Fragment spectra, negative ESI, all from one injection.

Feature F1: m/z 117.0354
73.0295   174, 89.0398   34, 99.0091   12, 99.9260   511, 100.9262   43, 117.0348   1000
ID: Low-mass fragments fit 89.0398 C7H5-. CE 27.5.

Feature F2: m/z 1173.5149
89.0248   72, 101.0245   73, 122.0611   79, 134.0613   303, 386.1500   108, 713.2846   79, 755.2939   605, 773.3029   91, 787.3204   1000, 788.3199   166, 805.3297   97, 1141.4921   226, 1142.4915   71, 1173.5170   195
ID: Neutral losses: CH4O to 1141.4921. Low-mass fragments fit 122.0611 C7H8NO-, 101.0245 C4H5O3-, 89.0248 C3H5O3-. CE 27.5.

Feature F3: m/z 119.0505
69.0317   53, 69.0357   7 C4H5O- (loss of C4H2), 73.9559   5, 91.0553   14 C7H7- (loss of CO), 93.0348   50 C6H5O- (loss of C2H2), 117.0349   11, 119.0505   1000 precursor
ID: C8H7O-; most likely C8H8O as [M-H]-. No structure assigned. Confidence 0.94. CE 27.5.
Chance of each structure for C8H8O [M-H]-: 12% 4-Vinylphenol, [H]C=Cc1ccc(O)cc1; 88% something else

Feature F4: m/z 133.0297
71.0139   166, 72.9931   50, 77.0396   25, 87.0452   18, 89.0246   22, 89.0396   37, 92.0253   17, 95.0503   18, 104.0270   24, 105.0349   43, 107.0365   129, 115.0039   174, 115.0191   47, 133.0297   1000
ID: Composition C8H5O2-; not identified further. CE 27.5.

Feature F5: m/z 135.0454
69.0885   10, 89.0396   23 C7H5- (loss of CH2O2), 91.0552   12 C7H7- (loss of CO2), 92.0507   15, 93.0348   35 C6H5O- (loss of C2H2O), 94.0304   15, 99.9104   12, 99.9258   95, 107.0504   54 C7H7O- (loss of CO), 108.0216   55 C6H4O2-•, 108.0457   14, 117.0350   21 C8H5O- (loss of H2O), 135.0453   1000 precursor
ID: Composition C8H7O2-; not identified further. Confidence 1.00. CE 27.5.

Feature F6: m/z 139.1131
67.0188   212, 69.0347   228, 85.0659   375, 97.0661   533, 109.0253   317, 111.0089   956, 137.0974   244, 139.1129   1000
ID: C9H15O-; most likely C9H16O as [M-H]-. No structure assigned. CE 27.5.

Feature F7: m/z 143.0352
55.5309   83, 55.5909   85, 55.9443   77, 58.2386   66, 61.7515   71, 67.4634   66, 70.7055   242, 98.2245   92, 99.0453   1000 C5H7O2- (loss of CO2), 123.0279   84, 136.2282   72
ID: C6H7O4-; most likely C6H8O4 as [M-H]-. No structure assigned. Confidence 0.98. CE 27.5.
Chance of each structure for C6H8O4 [M-H]-: 30% 1,1-Cyclobutanedicarboxylic acid, O=C(O)C1(C(=O)O)CCC1; 8% Dihydromuconic acid, O=C(O)CC=CCC(=O)O; 7% 3-Methylglutaconic acid, CC(=CC(=O)O)CC(=O)O; 55% something else

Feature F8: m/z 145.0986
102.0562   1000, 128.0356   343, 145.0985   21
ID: Low-mass fragments fit 102.0562 C4H8NO2-. CE 27.5.

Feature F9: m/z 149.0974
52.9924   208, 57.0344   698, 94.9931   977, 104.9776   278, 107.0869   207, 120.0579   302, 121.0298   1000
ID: C10H13O-; most likely C10H14O as [M-H]-. No structure assigned. Much of the strong signal is not assigned to this ion. CE 27.5.

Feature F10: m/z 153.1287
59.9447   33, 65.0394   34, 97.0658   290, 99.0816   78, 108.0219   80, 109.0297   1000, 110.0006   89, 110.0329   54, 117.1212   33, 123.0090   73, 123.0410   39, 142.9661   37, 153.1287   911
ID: C10H17O-; most likely C10H18O as [M-H]-. No structure assigned. CE 27.5.

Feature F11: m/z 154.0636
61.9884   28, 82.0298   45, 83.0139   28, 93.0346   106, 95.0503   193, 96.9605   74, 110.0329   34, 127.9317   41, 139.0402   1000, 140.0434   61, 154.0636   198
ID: Low-mass fragments fit 139.0402 C7H7O3-, 95.0503 C6H7O-, 93.0346 C6H5O-. Formula candidates: C4H13NO3P- (74% of fragment height). CE 27.5.

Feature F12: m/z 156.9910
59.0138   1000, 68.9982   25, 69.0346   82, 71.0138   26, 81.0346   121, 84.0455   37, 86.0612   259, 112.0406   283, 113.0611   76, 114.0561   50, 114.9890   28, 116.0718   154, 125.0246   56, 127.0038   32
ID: Neutral losses: H3PO4 to 59.0138. Low-mass fragments fit 59.0138 C2H3O2-. CE 27.5.

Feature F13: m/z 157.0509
58.0299   60, 59.0139   988 C2H3O2- (loss of C5H6O2), 68.9981   46 C3HO2- (loss of C4H8O2), 69.0347   212 C4H5O- (loss of C3H4O3), 71.0138   50 C3H3O2- (loss of C4H6O2), 81.0347   327 C5H5O- (loss of C2H4O3), 86.0613   124, 112.0405   170, 113.0246   34, 113.0610   125 C6H9O2- (loss of CO2), 114.0562   34, 114.0926   143, 116.0719   1000, 125.0247   158 C6H5O3- (loss of CH4O)
ID: C7H9O4-; most likely C7H10O4 as [M-H]-. No structure assigned. Confidence 0.82. CE 27.5.

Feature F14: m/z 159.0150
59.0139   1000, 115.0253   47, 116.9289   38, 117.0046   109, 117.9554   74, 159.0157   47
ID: Neutral losses: C2H2O to 117.0046. CE 27.5.

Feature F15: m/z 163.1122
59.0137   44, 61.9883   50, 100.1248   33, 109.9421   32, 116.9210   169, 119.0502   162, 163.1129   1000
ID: Composition C11H15O-; not identified further. CE 27.5.

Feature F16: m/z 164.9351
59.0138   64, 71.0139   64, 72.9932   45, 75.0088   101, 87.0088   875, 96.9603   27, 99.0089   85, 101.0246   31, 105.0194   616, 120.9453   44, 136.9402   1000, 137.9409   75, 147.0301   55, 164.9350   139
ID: Neutral losses: CO to 136.9402. CE 27.5.

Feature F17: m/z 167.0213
69.0095   118 C2HN2O- (loss of C3H2N2O2), 96.0205   178 C3H2N3O- (loss of C2HNO2), 97.0045   42 C3HN2O2- (loss of C2H2N2O), 108.0223   29, 108.0457   60, 122.0615   81, 123.0457   42, 124.0154   716 C4H2N3O2- (loss of HNCO), 124.9842   20, 138.0569   24, 142.0262   32, 150.0561   60, 152.0120   44, 167.0213   1000 precursor
ID: Best ion formula, uncertain: C5H3N4O3-. The call may need more than this one scan. Confidence 0.67. CE 27.5.
Chance of each structure for C5H4N4O3 [M-H]-: 41% Uric acid, O=c1[nH]c(=O)c2[nH]c(O)nc2[nH]1; 6% 2,4-dihydro-1H-pyrazolo[4,3-d]pyrimidine-3,5,7-trione, O=c1[nH]c(=O)c2[nH][nH]c(=O)c2[nH]1; 5% 7-oxido-3,7-dihydropurin-7-ium-2,6-dione, O=c1[nH]c2c(c(=O)[nH]1)[NH+]([O-])C=N2; 3% 7-hydroxy-3,9-dihydropurine-2,8-dione, O=c1ncc2c([nH]1)[nH]c(=O)n2O; 45% something else

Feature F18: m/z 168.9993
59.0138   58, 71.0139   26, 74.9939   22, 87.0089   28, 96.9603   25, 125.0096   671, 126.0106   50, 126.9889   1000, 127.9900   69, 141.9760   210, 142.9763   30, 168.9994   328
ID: Reads as magnesium adduct ion (MgC5H5O5-). Confidence 0.58. CE 27.5.

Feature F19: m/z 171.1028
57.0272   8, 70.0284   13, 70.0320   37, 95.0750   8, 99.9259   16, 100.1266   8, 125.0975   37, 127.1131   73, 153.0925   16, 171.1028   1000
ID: Neutral losses: H2O to 153.0925, CO2 to 127.1131, CH2O2 to 125.0975. Low-mass fragments fit 153.0925 C9H13O2-, 127.1131 C8H15O-, 125.0975 C8H13O-. CE 27.5.

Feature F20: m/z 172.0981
73.0296   23, 93.0347   61 C6H5O- (loss of C2H9NO2), 128.1083   29, 130.0876   1000 C6H12NO2- (loss of C2H2O), 131.0910   36, 172.0983   97 precursor
ID: [M-H]- of C8H15NO3; a weak lead is N-acetyl-l-leucine, CC(=O)NC(CC(C)C)C(=O)O or something close to it. Likely class: Carboxylic acids and derivatives. Confidence 0.52. CE 27.5.
Chance of each structure for C8H15NO3 [M-H]-: 52% N-acetyl-l-leucine, CC(=O)NC(CC(C)C)C(=O)O; 19% N-Acetyl-allo-isoleucine, CCC(C)C(NC(C)=O)C(=O)O; 29% something else

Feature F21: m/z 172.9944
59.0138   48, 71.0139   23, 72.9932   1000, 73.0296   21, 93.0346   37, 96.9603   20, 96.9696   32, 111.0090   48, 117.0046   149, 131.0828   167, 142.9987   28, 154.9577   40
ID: Formula candidates: C3H9O4S2- (39% of fragment height). CE 27.5.

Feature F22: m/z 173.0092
57.0345   51 C3H5O- (loss of C3O5), 67.0190   108 C4H3O- (loss of C2H2O5), 85.0296   473 C4H5O2- (loss of C2O4), 111.0089   1000 C5H3O3- (loss of CH2O3), 112.0124   34, 129.0195   69 C5H5O4- (loss of CO2), 131.0829   57
ID: Likely Aconitic acid, O=C(O)C=C(CC(=O)O)C(=O)O (C6H6O6, [M-H]-). Likely class: Carboxylic acids and derivatives. Confidence 0.84. CE 27.5.
Chance of each structure for C6H6O6 [M-H]-: 84% Aconitic acid, O=C(O)C=C(CC(=O)O)C(=O)O; 16% something else

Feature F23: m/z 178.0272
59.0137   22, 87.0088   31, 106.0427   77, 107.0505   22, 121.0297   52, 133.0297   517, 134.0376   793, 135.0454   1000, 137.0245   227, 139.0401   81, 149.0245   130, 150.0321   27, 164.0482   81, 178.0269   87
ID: Neutral losses: CO2 to 134.0376. CE 27.5.

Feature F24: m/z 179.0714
59.0138   155 C2H3O2- (loss of C8H8O), 71.0139   113 C3H3O2- (loss of C7H8O), 85.0296   90 C4H5O2- (loss of C6H6O), 87.0088   406 C3H3O3- (loss of C7H8), 99.0088   100 C4H3O3- (loss of C6H8), 117.0194   75, 125.0242   68 C6H5O3- (loss of C4H6), 135.0454   424 C8H7O2- (loss of C2H4O), 143.8652   65, 146.0374   1000 C9H6O2-•, 161.0456   220, 161.0608   153 C10H9O2- (loss of H2O), 164.0479   564 C9H8O3-•, 179.0715   149 precursor
ID: Likely Coniferyl alcohol, COc1cc(C=CCO)ccc1O (C10H12O3, [M-H]-). Likely class: Phenols. Confidence 0.78. CE 27.5.
Chance of each structure for C10H12O3 [M-H]-: 78% Coniferyl alcohol, COc1cc(C=CCO)ccc1O; 5% 4-[(E)-3-hydroxyprop-1-enyl]-3-methoxyphenol, COc1cc(O)ccc1C=CCO; 4% 5-[(E)-3-hydroxyprop-1-enyl]-2-methoxyphenol, COc1ccc(C=CCO)cc1O; 13% something else

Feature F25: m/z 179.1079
59.0138   30, 71.0139   25, 87.0089   88, 99.0088   25, 134.0376   61, 135.0454   1000 C8H7O2- (loss of C3H8), 135.1181   276 C10H15- (loss of CO2), 136.0487   34, 161.0459   31, 179.1078   106 precursor
ID: C11H15O2-; most likely C11H16O2 as [M-H]-. No structure assigned. Confidence 0.81. CE 27.5.

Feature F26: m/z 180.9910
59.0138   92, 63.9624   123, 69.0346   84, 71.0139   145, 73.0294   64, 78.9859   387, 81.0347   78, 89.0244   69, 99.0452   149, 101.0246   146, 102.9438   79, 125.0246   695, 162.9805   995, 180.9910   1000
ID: Neutral losses: H2O to 162.9805, HPO3 to 101.0246. Low-mass fragments fit 101.0246 C4H5O3-, 89.0244 C3H5O3-, 73.0294 C3H5O2-, 71.0139 C3H3O2-, 69.0346 C4H5O-, 59.0138 C2H3O2-. CE 27.5.

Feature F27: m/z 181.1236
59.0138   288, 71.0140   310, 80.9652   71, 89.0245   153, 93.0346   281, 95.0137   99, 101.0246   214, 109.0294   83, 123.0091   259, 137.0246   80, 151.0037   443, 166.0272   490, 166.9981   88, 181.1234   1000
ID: Composition C11H17O2-; not identified further. CE 27.5.

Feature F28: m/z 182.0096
108.0218   463 C6H4O2-•, 123.0089   26, 138.0198   1000 C6H4NO3- (loss of CO2), 139.0234   36, 182.0095   204 precursor
ID: [M-H]- of C7H5NO5; a weak lead is 5-Nitrosalicylic acid, O=C(O)c1cc([N+](=O)[O-])ccc1O or something close to it. Likely class: Benzene and substituted derivatives. Confidence 0.55. CE 27.5.
Chance of each structure for C7H5NO5 [M-H]-: 22% 5-Nitrosalicylic acid, O=C(O)c1cc([N+](=O)[O-])ccc1O; 15% 4-hydroxy-3-nitrobenzoic acid, O=C(O)c1ccc(O)c([N+](=O)[O-])c1; 4% 2-hydroxy-3-nitrobenzoic acid, O=C(O)c1cccc([N+](=O)[O-])c1O; 59% something else

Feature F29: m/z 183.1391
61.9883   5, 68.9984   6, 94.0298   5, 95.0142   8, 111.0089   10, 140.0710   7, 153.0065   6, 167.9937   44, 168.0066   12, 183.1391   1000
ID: Composition C11H19O2-; not identified further. CE 27.5.
